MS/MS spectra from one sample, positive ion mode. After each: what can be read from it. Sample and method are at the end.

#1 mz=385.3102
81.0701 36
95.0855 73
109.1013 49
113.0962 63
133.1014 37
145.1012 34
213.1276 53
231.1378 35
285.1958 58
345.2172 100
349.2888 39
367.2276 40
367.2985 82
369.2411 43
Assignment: The ion is C26H41O2+. Likely class: Steroids and steroid derivatives. tR 267 s.
Assigned peaks: m/z 81.0701 C6H9+ | m/z 95.0855 C7H11+ | m/z 109.1013 C8H13+ | m/z 113.0962 C7H13O+ | m/z 133.1014 C10H13+ | m/z 145.1012 C11H13+ | m/z 213.1276 C15H17O+ | m/z 231.1378 C15H19O2+ | m/z 349.2888 C26H37+ loss of 2 H2O | m/z 367.2985 C26H39O+ loss of H2O

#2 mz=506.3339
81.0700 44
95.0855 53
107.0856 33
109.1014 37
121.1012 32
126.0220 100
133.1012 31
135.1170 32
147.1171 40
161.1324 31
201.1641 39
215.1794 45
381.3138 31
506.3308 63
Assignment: [M+H-2H2O]+ of C29H51NO6S; a weak lead is 3alpha,7alpha-dihydroxy-5beta-cholestan-26-oyl taurine, CC(CCCC(C)C1CCC2C3C(O)CC4CC(O)CCC4(C)C3CCC12C)C(=O)NCCS(=O)(=O)O or something close to it. Likely class: Steroids and steroid derivatives. tR 296 s.
Chance of each structure for C29H51NO6S [M+H-2H2O]+: 3alpha,7alpha-dihydroxy-5beta-cholestan-26-oyl taurine, CC(CCCC(C)C1CCC2C3C(O)CC4CC(O)CCC4(C)C3CCC12C)C(=O)NCCS(=O)(=O)O (0.39) | something else (0.61)
Assigned peaks: m/z 81.0700 C6H9+ | m/z 95.0855 C7H11+ | m/z 107.0856 C8H11+ | m/z 109.1014 C8H13+ | m/z 121.1012 C9H13+ | m/z 126.0220 C2H8NO3S+ | m/z 133.1012 C10H13+ | m/z 135.1170 C10H15+ | m/z 147.1171 C11H15+ | m/z 161.1324 C12H17+ | m/z 201.1641 C15H21+ | m/z 215.1794 C16H23+ | m/z 381.3138 C27H41O+ | m/z 506.3308 C29H48NO4S+ (precursor)

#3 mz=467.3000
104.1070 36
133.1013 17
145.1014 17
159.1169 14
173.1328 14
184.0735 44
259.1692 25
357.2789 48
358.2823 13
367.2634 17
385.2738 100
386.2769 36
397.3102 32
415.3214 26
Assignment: Low-mass fragments fit 173.1328 C13H17+, 159.1169 C12H15+, 145.1014 C11H13+, 133.1013 C10H13+, 104.1070 C5H14NO+. tR 304 s.

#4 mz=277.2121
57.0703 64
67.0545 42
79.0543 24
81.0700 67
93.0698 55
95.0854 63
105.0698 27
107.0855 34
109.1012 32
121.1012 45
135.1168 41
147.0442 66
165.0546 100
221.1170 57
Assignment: Tentative composition C16H30NaO2+. This ion alone may not settle the call. tR 307 s.
Assigned peaks: m/z 57.0703 C4H9+ | m/z 67.0545 C5H7+ | m/z 79.0543 C6H7+ | m/z 81.0700 C6H9+ | m/z 93.0698 C7H9+ | m/z 95.0854 C7H11+ | m/z 105.0698 C8H9+ | m/z 107.0855 C8H11+ | m/z 109.1012 C8H13+ | m/z 121.1012 C9H13+ | m/z 135.1168 C10H15+

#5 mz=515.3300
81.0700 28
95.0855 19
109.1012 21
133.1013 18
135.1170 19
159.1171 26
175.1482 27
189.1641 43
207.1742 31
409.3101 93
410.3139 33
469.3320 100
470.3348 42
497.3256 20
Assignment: Low-mass fragments fit 159.1171 C12H15+, 135.1170 C10H15+, 133.1013 C10H13+, 109.1012 C8H13+, 95.0855 C7H11+, 81.0700 C6H9+. tR 308 s.

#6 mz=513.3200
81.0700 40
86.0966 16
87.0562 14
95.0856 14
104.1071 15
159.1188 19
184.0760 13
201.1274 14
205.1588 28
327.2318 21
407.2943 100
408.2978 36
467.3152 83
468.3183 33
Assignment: Precursor loses CH2O2 to 467.3152. Low-mass fragments fit 104.1071 C5H14NO+, 95.0856 C7H11+, 87.0562 C3H7N2O+, 86.0966 C5H12N+, 81.0700 C6H9+. tR 314 s.

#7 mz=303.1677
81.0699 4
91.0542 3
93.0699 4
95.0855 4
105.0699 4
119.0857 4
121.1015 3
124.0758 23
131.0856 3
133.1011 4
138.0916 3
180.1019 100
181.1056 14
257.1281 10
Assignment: Tentative composition C17H23N2O3+. tR 328 s.
Assigned peaks: m/z 81.0699 C6H9+ | m/z 95.0855 C7H11+ | m/z 105.0699 C8H9+ | m/z 119.0857 C9H11+ | m/z 124.0758 C7H10NO+ | m/z 180.1019 C10H14NO2+ | m/z 257.1281 C15H17N2O2+ loss of C2H6O

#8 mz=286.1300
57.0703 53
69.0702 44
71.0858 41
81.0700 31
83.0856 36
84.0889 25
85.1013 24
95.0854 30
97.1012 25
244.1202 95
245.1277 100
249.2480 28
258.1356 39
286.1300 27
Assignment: Precursor loses CO to 258.1356, C2H2O to 244.1202. Low-mass fragments fit 97.1012 C7H13+, 95.0854 C7H11+, 85.1013 C6H13+, 83.0856 C6H11+, 81.0700 C6H9+, 71.0858 C5H11+, 69.0702 C5H9+, 57.0703 C4H9+. Ranked ion formulas (unconfirmed): C13H21ClN3O2+, score 0.16. tR 328 s.

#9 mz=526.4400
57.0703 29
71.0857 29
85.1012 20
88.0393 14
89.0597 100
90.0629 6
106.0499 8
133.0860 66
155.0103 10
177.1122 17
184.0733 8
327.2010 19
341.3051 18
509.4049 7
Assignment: Low-mass fragments fit 106.0499 C3H8NO3+, 89.0597 C4H9O2+, 88.0393 C3H6NO2+, 85.1012 C6H13+, 71.0857 C5H11+, 57.0703 C4H9+. tR 334 s.

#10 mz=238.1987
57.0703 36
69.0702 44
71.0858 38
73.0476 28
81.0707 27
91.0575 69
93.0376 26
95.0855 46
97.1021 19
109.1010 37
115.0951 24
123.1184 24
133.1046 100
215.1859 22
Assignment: No confident match or formula. tR 335 s.

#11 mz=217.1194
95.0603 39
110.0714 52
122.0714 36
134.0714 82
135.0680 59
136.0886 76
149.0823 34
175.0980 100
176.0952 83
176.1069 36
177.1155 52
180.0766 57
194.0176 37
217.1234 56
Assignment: Low-mass fragments fit 95.0603 C5H7N2+. tR 358 s.

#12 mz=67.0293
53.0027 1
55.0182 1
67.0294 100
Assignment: The ion is C3H3N2+. Possibly formed in the source. tR 371 s.

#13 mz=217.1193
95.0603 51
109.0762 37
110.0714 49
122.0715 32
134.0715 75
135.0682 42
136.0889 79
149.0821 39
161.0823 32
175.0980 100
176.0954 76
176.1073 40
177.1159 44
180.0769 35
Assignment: Low-mass fragments fit 109.0762 C6H9N2+, 95.0603 C5H7N2+. tR 384 s.

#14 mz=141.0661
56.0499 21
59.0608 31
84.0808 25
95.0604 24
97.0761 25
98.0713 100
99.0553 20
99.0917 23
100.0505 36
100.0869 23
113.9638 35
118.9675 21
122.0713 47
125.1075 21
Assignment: Ion C6H9N2O2+, likely [M+H]+ of C6H8N2O2; structure open. Some main peaks are unassigned, so the spectrum may be mixed. tR 406 s.

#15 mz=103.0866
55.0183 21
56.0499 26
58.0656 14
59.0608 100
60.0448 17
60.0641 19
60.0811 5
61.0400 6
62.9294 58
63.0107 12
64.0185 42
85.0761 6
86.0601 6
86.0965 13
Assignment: Ion C4H11N2O+, likely [M+H]+ of C4H10N2O; structure open. tR 425 s.
Assigned peaks: m/z 55.0183 C3H3O+ loss of CH8N2 | m/z 56.0499 C3H6N+ loss of CH5NO | m/z 58.0656 C3H8N+ loss of CH3NO | m/z 59.0608 C2H7N2+ loss of C2H4O | m/z 60.0448 C2H6NO+ loss of C2H5N | m/z 60.0811 C3H10N+ loss of HNCO | m/z 85.0761 C4H9N2+ loss of H2O | m/z 86.0601 C4H8NO+ loss of NH3

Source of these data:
Species: Mus musculus
Mass spectrometer: Q Exactive
Study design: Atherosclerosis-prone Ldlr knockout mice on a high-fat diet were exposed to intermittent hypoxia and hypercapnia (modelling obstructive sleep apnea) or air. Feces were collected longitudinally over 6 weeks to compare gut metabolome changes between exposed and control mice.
Sample metadata: material: feces; treatment: intermittent hypoxia and hypercapnia; medium: high-fat diet; genotype: Ldlr knockout; method: RPLC positive mode Q Exactive; health: obstructive sleep apnea model; time: age 14 weeks
Title: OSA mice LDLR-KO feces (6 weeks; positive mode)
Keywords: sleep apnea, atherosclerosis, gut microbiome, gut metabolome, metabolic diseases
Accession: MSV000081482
